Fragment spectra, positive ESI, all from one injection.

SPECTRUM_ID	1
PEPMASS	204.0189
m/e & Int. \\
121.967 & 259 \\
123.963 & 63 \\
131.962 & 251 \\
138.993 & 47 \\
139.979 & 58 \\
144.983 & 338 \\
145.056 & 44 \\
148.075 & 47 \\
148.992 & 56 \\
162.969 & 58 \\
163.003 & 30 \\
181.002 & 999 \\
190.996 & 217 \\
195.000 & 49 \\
Likely iron adduct ion: FeC5H12N2O3+. Retention time: 874 s.

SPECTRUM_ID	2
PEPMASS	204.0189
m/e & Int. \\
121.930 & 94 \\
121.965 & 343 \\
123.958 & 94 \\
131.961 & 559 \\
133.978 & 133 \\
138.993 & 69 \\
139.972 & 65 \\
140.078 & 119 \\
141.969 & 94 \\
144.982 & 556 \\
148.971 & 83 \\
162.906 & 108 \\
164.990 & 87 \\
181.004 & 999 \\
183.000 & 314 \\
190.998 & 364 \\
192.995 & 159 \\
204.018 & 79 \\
Likely iron adduct ion: FeC5H12N2O3+. A better scan would help confirm this. Retention time: 875 s.

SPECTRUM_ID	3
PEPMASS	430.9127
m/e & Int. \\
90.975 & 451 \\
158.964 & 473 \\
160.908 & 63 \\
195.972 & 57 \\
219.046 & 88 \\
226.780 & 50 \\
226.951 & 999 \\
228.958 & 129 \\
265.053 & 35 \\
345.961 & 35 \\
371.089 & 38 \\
Likely inorganic or metal-containing ion. Retention time: 875 s.

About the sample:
MS platform: maXis 4G
Study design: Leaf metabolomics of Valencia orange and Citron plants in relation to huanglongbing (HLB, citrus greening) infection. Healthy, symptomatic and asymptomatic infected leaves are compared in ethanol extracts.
This injection: run type: blank
Dataset: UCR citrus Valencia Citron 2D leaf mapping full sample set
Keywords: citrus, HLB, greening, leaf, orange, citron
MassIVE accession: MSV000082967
